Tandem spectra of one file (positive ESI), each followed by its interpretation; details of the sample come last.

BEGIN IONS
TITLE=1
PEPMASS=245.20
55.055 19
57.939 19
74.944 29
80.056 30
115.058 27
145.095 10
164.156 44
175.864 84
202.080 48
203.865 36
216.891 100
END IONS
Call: Reads as inorganic or metal-containing ion. This scan alone may not settle the call. Elutes at 15.7 min.

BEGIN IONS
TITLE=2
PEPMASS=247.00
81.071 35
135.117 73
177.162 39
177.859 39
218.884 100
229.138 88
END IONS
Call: Reads as inorganic or metal-containing ion. This scan alone may not settle the call. Elutes at 15.7 min.

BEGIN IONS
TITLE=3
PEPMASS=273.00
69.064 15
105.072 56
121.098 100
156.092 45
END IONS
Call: Reads as inorganic or metal-containing ion. This scan alone may not settle the call. Elutes at 15.7 min.

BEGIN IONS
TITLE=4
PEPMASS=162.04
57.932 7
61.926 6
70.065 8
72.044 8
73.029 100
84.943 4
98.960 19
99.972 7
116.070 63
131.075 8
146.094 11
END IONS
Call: Fragments with one fitting formula: 72.044 C3H6NO+. Elutes at 15.7 min.

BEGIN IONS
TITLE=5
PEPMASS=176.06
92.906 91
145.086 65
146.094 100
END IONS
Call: Reads as inorganic or metal-containing ion. This scan alone may not settle the call. Elutes at 15.7 min.

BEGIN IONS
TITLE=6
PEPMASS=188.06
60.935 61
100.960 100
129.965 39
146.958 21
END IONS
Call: Reads as inorganic or metal-containing ion. This scan alone may not settle the call. Elutes at 15.7 min.

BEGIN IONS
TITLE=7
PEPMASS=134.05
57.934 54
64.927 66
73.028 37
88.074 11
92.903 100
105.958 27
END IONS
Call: Reads as inorganic or metal-containing ion. Elutes at 15.7 min.

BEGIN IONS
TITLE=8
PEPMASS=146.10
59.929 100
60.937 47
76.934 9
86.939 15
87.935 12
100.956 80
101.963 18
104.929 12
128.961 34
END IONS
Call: Reads as inorganic or metal-containing ion. Elutes at 15.7 min.

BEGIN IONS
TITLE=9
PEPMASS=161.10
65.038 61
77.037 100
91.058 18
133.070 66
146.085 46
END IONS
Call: No confident match or formula. Elutes at 15.7 min.

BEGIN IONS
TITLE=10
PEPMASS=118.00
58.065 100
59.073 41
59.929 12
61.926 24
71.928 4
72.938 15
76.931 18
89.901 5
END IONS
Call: Reads as inorganic or metal-containing ion. This scan alone may not settle the call. Elutes at 15.7 min.

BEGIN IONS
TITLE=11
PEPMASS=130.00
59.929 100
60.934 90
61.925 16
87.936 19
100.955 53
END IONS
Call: Reads as inorganic or metal-containing ion. Elutes at 15.7 min.

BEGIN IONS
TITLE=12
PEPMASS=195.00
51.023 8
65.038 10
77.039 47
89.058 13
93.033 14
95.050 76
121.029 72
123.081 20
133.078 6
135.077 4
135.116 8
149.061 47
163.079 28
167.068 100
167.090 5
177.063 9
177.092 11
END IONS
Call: Unassigned. Elutes at 15.7 min.

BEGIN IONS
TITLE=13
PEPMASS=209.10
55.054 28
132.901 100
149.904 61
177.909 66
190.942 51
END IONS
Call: Reads as inorganic or metal-containing ion. Elutes at 15.7 min.

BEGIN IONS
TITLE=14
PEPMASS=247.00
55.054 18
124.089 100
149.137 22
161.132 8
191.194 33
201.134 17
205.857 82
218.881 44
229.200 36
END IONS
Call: Reads as inorganic or metal-containing ion. This scan alone may not settle the call. Elutes at 15.8 min.

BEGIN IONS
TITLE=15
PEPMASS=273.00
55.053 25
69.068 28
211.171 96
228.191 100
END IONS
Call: Reads as inorganic or metal-containing ion. This scan alone may not settle the call. Elutes at 15.8 min.

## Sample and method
Sample origin: Mus musculus
Instrument: ABI Sciex 5600 TripleTOF
Treatment: none (chow diet)
Material: serum
Genotype: Ahr heterozygous (Ahr+/-)
Sample: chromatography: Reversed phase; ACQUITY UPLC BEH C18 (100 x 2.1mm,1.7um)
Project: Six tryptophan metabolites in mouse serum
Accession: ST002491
